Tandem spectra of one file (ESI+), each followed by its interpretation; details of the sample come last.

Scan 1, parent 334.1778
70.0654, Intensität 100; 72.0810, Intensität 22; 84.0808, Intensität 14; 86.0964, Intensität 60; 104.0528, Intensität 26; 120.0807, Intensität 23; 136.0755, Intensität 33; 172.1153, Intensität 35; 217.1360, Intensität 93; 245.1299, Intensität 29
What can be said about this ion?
Assigned ions: 86.0964 C5H12N+, 70.0654 C4H8N+. Tentative composition C17H24N3O4+. Confidence 0.64. Retention 1.4 min.

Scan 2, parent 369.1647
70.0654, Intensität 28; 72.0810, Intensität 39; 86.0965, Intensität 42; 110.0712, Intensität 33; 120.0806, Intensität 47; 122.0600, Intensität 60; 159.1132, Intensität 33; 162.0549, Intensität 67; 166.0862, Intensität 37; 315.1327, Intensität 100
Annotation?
Precursor loses 3 H2O to 315.1327, C8H13NO5 to 166.0862. Tentative composition C17H25N2O7+. The call may need more than this one scan. Confidence 0.52. Retention 1.3 min.

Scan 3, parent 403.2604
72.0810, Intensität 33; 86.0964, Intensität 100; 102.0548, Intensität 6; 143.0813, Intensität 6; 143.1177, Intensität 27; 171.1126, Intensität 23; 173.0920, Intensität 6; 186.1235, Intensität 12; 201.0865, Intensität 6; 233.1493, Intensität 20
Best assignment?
Fragments with one fitting formula: 102.0548 C4H8NO2+, 86.0964 C5H12N+, 72.0810 C4H10N+. Commonly read as 86.0964 (leucine or isoleucine immonium), though other structures fit. Tentative formulas, best first: C23H35N2O4+ (score 0.08, explains 85%). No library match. Retention 1.4 min.

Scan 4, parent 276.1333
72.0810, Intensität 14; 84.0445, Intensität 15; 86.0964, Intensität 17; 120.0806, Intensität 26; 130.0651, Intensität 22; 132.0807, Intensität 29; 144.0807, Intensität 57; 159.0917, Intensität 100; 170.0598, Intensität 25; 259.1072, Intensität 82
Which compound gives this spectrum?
Precursor loses NH3 to 259.1072. Assigned ions: 259.1072 C14H15N2O3+, 159.0917 C10H11N2+, 144.0807 C10H10N+, 132.0807 C9H10N+. Tentatively tryptophylalanine, CC(NC(=O)C(N)Cc1c[nH]c2ccccc12)C(=O)O or a related isomer (C14H17N3O3, [M+H]+). Class: Carboxylic acids and derivatives. Confidence 0.65. Retention 1.3 min.
Structure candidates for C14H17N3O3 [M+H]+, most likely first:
  65% tryptophylalanine, CC(NC(=O)C(N)Cc1c[nH]c2ccccc12)C(=O)O
  4% Alanyl-tryptophan, CC(N)C(=O)NC(Cc1c[nH]c2ccccc12)C(=O)O
  31% none of these

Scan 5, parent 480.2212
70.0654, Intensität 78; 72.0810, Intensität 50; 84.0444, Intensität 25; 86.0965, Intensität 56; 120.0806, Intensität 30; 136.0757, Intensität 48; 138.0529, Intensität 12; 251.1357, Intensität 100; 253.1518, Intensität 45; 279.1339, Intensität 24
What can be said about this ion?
Fragments with one fitting formula: 86.0965 C5H12N+, 84.0444 C4H6NO+, 72.0810 C4H10N+, 70.0654 C4H8N+. Commonly read as 86.0965 (leucine or isoleucine immonium), 84.0444 (glutamate or glutamine fragment), 70.0654 (proline immonium), though other structures fit. Formula: undetermined. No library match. Retention 1.2 min.

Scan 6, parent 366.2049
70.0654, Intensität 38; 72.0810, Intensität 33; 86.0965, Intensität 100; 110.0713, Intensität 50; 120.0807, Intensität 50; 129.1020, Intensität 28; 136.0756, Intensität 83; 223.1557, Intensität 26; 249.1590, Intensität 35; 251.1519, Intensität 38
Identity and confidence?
Main product ions: 136.0756 C8H10NO+, 110.0713 C5H8N3+, 86.0965 C5H12N+, 70.0654 C4H8N+. Tentatively Leu-Tyr-Ala, CC(C)CC(N)C(=O)NC(Cc1ccc(O)cc1)C(=O)NC(C)C(=O)O or a related isomer (C18H27N3O5, [M+H]+). Confidence 0.50. Retention 1.2 min.
Structure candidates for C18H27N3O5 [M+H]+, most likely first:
  9% Leu-Tyr-Ala, CC(C)CC(N)C(=O)NC(Cc1ccc(O)cc1)C(=O)NC(C)C(=O)O
  6% Ile-Tyr-Ala, CCC(C)C(N)C(=O)NC(Cc1ccc(O)cc1)C(=O)NC(C)C(=O)O
  85% none of these

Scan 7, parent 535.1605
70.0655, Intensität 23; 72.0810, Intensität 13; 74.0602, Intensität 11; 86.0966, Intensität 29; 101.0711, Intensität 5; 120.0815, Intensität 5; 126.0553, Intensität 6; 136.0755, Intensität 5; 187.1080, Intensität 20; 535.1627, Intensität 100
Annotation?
Fragments with one fitting formula: 101.0711 C4H9N2O+, 86.0966 C5H12N+, 74.0602 C3H8NO+, 72.0810 C4H10N+, 70.0655 C4H8N+. Commonly read as 86.0966 (leucine or isoleucine immonium), 70.0655 (proline immonium), though other structures fit. Tentative formulas, best first: C17H31N2O17+ (score 0.15, explains 93%). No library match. Retention 1.2 min.

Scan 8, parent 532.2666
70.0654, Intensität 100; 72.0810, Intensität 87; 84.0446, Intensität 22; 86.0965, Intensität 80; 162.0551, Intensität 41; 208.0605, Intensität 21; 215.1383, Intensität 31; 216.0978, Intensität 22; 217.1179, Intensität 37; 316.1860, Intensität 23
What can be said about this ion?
Fragments with one fitting formula: 86.0965 C5H12N+, 84.0446 C4H6NO+, 72.0810 C4H10N+, 70.0654 C4H8N+. Commonly read as 86.0965 (leucine or isoleucine immonium), 84.0446 (glutamate or glutamine fragment), 70.0654 (proline immonium), though other structures fit. Formula: undetermined. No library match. Retention 1.3 min.

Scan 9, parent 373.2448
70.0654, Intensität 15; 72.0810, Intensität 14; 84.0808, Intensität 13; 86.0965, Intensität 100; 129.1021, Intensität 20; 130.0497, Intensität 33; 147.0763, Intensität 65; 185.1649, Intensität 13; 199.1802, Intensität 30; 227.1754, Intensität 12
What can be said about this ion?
Fragments: 147.0763 C5H11N2O3+, 86.0965 C5H12N+. Tentatively Ile-Ile-Gln, CCC(C)C(N)C(=O)NC(C(=O)NC(CCC(N)=O)C(=O)O)C(C)CC or a related isomer (C17H32N4O5, [M+H]+). Confidence 0.52. Retention 1.3 min.
Structure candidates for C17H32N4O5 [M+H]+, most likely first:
  16% Ile-Ile-Gln, CCC(C)C(N)C(=O)NC(C(=O)NC(CCC(N)=O)C(=O)O)C(C)CC
  5% Ile-Leu-Gln, CCC(C)C(N)C(=O)NC(CC(C)C)C(=O)NC(CCC(N)=O)C(=O)O
  4% Leu-Ile-Gln, CCC(C)C(NC(=O)C(N)CC(C)C)C(=O)NC(CCC(N)=O)C(=O)O
  4% Leu-Leu-Gln, CC(C)CC(N)C(=O)NC(CC(C)C)C(=O)NC(CCC(N)=O)C(=O)O
  71% none of these

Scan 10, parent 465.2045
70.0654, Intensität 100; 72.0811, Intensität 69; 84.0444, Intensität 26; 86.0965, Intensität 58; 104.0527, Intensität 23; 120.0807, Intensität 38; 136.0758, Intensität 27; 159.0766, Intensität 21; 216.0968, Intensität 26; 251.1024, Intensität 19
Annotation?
Fragments with one fitting formula: 86.0965 C5H12N+, 84.0444 C4H6NO+, 72.0811 C4H10N+, 70.0654 C4H8N+. Commonly read as 86.0965 (leucine or isoleucine immonium), 84.0444 (glutamate or glutamine fragment), 70.0654 (proline immonium), though other structures fit. Tentative formulas, best first: C23H33N2O6S+ (score 0.13, explains 96%). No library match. Retention 1.3 min.

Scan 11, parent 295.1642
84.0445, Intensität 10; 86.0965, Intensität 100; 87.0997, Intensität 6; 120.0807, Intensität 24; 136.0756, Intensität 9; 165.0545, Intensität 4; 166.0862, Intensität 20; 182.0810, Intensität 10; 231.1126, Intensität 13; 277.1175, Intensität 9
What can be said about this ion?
Assigned ions: 231.1126 C13H15N2O2+, 166.0862 C9H12NO2+, 86.0965 C5H12N+. Tentatively H-Leu-Tyr-OH, CC(C)CC(N)C(=O)NC(Cc1ccc(O)cc1)C(=O)O or a related isomer (C15H22N2O4, [M+H]+). Class: Carboxylic acids and derivatives. Confidence 0.55. Retention 1.2 min.
Structure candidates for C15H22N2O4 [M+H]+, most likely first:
  55% H-Leu-Tyr-OH, CC(C)CC(N)C(=O)NC(Cc1ccc(O)cc1)C(=O)O
  11% Ile-Tyr, CCC(C)C(N)C(=O)NC(Cc1ccc(O)cc1)C(=O)O
  34% none of these

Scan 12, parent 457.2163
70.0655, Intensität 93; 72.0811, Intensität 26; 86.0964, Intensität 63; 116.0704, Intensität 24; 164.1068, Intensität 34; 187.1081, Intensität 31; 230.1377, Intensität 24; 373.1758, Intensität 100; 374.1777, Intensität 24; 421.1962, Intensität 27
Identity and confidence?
Precursor loses 2 H2O to 421.1962. Likely formula C21H32N2O9 ([M+H]+, ion C21H33N2O9+). A better scan would help confirm this. Confidence 0.84. Retention 1.3 min.

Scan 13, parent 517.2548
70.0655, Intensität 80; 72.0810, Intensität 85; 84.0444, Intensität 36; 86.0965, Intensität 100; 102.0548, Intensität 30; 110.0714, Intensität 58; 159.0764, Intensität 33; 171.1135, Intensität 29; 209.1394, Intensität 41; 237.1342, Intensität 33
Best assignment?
Fragments with one fitting formula: 102.0548 C4H8NO2+, 86.0965 C5H12N+, 84.0444 C4H6NO+, 72.0810 C4H10N+, 70.0655 C4H8N+. Commonly read as 86.0965 (leucine or isoleucine immonium), 84.0444 (glutamate or glutamine fragment), 70.0655 (proline immonium), though other structures fit. Formula: undetermined. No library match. Retention 1.2 min.

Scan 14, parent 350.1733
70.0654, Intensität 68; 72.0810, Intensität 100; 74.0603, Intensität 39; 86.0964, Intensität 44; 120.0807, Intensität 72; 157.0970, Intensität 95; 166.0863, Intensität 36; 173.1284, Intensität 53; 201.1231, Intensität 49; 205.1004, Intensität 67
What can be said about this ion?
Assigned ions: 205.1004 C8H17N2O2S+, 201.1231 C9H17N2O3+, 173.1284 C8H17N2O2+, 157.0970 C7H13N2O2+, 72.0810 C4H10N+, 70.0654 C4H8N+. Tentatively Thr-Met-Val, CSCCC(NC(=O)C(N)C(C)O)C(=O)NC(C(=O)O)C(C)C or a related isomer (C14H27N3O5S, [M+H]+). Confidence 0.51. Retention 1.3 min.
Structure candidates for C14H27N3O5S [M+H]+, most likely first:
  32% Thr-Met-Val, CSCCC(NC(=O)C(N)C(C)O)C(=O)NC(C(=O)O)C(C)C
  68% none of these

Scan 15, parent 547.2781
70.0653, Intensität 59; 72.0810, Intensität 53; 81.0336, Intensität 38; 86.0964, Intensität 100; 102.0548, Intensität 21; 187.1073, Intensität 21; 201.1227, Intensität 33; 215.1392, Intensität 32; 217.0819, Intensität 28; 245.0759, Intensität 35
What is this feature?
Fragments with one fitting formula: 102.0548 C4H8NO2+, 86.0964 C5H12N+, 72.0810 C4H10N+, 70.0653 C4H8N+. Commonly read as 86.0964 (leucine or isoleucine immonium), 70.0653 (proline immonium), though other structures fit. Formula: undetermined. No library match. Retention 1.4 min.

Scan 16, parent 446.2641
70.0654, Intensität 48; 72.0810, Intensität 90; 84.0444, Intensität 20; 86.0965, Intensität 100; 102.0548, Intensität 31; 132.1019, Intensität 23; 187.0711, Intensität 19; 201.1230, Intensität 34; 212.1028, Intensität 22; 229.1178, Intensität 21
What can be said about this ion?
Fragments with one fitting formula: 102.0548 C4H8NO2+, 86.0965 C5H12N+, 84.0444 C4H6NO+, 72.0810 C4H10N+, 70.0654 C4H8N+. Commonly read as 86.0965 (leucine or isoleucine immonium), 84.0444 (glutamate or glutamine fragment), 70.0654 (proline immonium), though other structures fit. Tentative formulas, best first: C24H36N3O5+ (score 0.16, explains 100%). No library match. Retention 1.3 min.

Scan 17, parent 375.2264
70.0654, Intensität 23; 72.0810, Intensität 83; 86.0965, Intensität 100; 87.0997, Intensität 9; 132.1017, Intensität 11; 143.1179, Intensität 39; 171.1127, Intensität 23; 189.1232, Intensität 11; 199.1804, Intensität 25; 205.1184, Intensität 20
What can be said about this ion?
Fragments with one fitting formula: 86.0965 C5H12N+, 72.0810 C4H10N+, 70.0654 C4H8N+. Commonly read as 86.0965 (leucine or isoleucine immonium), 70.0654 (proline immonium), though other structures fit. Tentative formulas, best first: C21H31N2O4+ (score 0.24, explains 93%). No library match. Retention 1.3 min.

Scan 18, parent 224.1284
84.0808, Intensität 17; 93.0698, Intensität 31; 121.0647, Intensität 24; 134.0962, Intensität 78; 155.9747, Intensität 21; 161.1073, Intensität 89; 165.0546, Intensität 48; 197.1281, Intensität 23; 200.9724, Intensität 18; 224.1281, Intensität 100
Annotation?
Precursor loses C3H9N to 165.0546. Ion formula C12H18NO3+; adduct and structure open. A better scan would help confirm this. Confidence 0.98. Retention 1.3 min.

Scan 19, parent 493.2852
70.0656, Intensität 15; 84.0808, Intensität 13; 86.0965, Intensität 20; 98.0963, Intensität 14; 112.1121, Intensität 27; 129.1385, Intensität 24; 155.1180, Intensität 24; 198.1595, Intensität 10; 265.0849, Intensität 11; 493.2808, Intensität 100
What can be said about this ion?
Fragments with one fitting formula: 129.1385 C7H17N2+, 112.1121 C7H14N+, 98.0963 C6H12N+, 86.0965 C5H12N+, 70.0656 C4H8N+. Commonly read as 86.0965 (leucine or isoleucine immonium), 70.0656 (proline immonium), though other structures fit. Formula: undetermined. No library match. Retention 1.3 min.

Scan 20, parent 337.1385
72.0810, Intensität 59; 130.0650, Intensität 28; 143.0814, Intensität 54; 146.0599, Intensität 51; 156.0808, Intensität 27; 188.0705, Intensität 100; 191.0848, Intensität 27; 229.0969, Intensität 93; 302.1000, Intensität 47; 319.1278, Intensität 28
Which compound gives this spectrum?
Precursor loses H2O to 319.1278. Likely formula C16H20N2O6 ([M+H]+, ion C16H21N2O6+). A better scan would help confirm this. Confidence 0.86. Retention 1.2 min.
Structure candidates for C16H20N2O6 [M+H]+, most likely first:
  7% NC(Cc1cn(C2OCC(O)C(O)C2O)c2ccccc12)C(=O)O
  6% NC(Cc1c(C2OCC(O)C(O)C2O)[nH]c2ccccc12)C(=O)O
  4% NC(Cc1cn(C2OC(CO)C(O)C2O)c2ccccc12)C(=O)O (in silico)
  4% O=C(O)C1Cc2c([nH]c3ccccc23)C(C(O)C(O)C(O)CO)N1
  79% none of these

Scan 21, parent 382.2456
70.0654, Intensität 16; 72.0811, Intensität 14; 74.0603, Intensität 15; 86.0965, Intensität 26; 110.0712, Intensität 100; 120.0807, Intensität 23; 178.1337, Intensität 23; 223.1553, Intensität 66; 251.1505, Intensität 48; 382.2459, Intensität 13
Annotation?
Peaks explained: 251.1505 C12H19N4O2+, 223.1553 C11H19N4O+, 110.0712 C5H8N3+, 86.0965 C5H12N+. Tentatively CCC(C)C(NC(=O)C(Cc1cnc[nH]1)NC(=O)C(N)CC(C)C)C(=O)O or a related isomer (C18H31N5O4, [M+H]+). Class: Polypeptides. Confidence 0.52. Retention 1.3 min.

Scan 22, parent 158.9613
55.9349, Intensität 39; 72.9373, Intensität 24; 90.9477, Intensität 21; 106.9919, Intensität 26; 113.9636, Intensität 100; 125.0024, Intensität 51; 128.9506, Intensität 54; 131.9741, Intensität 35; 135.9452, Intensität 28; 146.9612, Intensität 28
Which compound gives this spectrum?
Likely inorganic or metal-containing ion. Confidence 0.80. Retention 1.3 min.

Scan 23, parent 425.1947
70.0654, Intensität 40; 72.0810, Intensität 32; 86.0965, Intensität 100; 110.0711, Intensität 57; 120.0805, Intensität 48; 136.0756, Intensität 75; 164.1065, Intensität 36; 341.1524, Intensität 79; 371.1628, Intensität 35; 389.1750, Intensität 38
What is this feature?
Precursor loses 2 H2O to 389.1750, 3 H2O to 371.1628. Fragments with one fitting formula: 86.0965 C5H12N+, 72.0810 C4H10N+, 70.0654 C4H8N+. Commonly read as 86.0965 (leucine or isoleucine immonium), 70.0654 (proline immonium), though other structures fit. Tentative formulas, best first: C17H33N2O8S+ (score 0.18, explains 94%). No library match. Retention 1.4 min.

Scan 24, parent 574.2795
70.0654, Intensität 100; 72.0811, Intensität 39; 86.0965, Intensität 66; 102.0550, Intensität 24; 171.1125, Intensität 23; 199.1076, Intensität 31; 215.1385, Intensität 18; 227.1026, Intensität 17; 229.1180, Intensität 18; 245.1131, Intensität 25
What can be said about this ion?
Fragments with one fitting formula: 102.0550 C4H8NO2+, 86.0965 C5H12N+, 72.0811 C4H10N+, 70.0654 C4H8N+. Commonly read as 86.0965 (leucine or isoleucine immonium), 70.0654 (proline immonium), though other structures fit. Formula: undetermined. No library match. Retention 1.3 min.

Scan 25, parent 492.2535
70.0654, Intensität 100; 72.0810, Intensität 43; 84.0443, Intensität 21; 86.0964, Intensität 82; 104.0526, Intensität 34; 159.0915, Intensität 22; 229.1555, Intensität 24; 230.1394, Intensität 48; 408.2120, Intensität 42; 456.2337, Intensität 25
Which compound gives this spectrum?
Precursor loses 2 H2O to 456.2337. Fragments with one fitting formula: 159.0915 C10H11N2+, 86.0964 C5H12N+, 84.0443 C4H6NO+, 72.0810 C4H10N+, 70.0654 C4H8N+. Commonly read as 159.0915 (tryptophan immonium), 86.0964 (leucine or isoleucine immonium), 84.0443 (glutamate or glutamine fragment), though other structures fit. Tentative formulas, best first: C21H38N3O10+ (score 0.16, explains 94%). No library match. Retention 1.2 min.

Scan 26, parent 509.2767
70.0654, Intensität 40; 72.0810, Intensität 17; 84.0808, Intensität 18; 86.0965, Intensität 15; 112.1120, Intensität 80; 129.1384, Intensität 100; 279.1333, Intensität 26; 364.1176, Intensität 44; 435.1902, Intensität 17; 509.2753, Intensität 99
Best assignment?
Likely formula C28H36N4O5 ([M+H]+, ion C28H37N4O5+). A better scan would help confirm this. Confidence 0.84. Retention 1.3 min.

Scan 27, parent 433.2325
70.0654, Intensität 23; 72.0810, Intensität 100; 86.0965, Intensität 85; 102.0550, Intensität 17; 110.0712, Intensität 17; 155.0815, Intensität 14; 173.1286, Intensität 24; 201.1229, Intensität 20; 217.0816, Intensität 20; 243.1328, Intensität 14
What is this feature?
Fragment formulas: 173.1286 C8H17N2O2+, 86.0965 C5H12N+, 72.0810 C4H10N+, 70.0654 C4H8N+. Likely formula C18H32N4O8 ([M+H]+, ion C18H33N4O8+). Class: Polypeptides. Confidence 0.89. Retention 1.4 min.

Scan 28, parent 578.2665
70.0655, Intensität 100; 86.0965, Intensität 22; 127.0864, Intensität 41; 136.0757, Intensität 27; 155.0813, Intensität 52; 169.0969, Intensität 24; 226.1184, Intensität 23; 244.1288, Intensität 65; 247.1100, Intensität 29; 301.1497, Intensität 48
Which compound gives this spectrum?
Fragments with one fitting formula: 86.0965 C5H12N+, 70.0655 C4H8N+. Commonly read as 86.0965 (leucine or isoleucine immonium), 70.0655 (proline immonium), though other structures fit. Formula: undetermined. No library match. Retention 1.3 min.

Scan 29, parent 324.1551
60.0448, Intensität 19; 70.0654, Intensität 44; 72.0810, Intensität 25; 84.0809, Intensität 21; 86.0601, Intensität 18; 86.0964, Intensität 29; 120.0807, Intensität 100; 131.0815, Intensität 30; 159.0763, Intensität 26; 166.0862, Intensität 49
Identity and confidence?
Assigned ions: 166.0862 C9H12NO2+, 159.0763 C6H11N2O3+, 131.0815 C5H11N2O2+, 86.0964 C5H12N+, 72.0810 C4H10N+, 70.0654 C4H8N+. Likely Ala-Ser-Phe, CC(N)C(=O)NC(CO)C(=O)NC(Cc1ccccc1)C(=O)O or a close isomer (C15H21N3O5, [M+H]+). Class: Polypeptides. Confidence 0.74. Retention 1.3 min.
Structure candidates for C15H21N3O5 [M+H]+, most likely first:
  74% Ala-Ser-Phe, CC(N)C(=O)NC(CO)C(=O)NC(Cc1ccccc1)C(=O)O
  26% none of these

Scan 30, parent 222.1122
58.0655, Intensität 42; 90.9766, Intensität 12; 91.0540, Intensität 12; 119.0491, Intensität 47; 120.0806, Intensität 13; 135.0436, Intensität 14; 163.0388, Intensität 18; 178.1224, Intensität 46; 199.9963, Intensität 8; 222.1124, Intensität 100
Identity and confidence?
Precursor loses CO2 to 178.1224, C3H9N to 163.0388. Fragments: 178.1224 C11H16NO+, 119.0491 C8H7O+, 58.0655 C3H8N+. Tentative composition C12H16NO3+. Confidence 0.77. Retention 1.3 min.

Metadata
Sample origin: Mus musculus
MS platform: Q Exactive
Preparation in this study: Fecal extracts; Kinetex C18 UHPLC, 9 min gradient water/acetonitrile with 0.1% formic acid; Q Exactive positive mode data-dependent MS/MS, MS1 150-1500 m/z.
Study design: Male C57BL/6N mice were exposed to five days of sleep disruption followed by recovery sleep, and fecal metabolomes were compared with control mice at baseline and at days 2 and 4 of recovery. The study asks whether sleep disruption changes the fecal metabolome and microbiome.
Strain: C57BL/6N
Method: C18 UHPLC, Q Exactive, positive mode
Material: feces
Dataset: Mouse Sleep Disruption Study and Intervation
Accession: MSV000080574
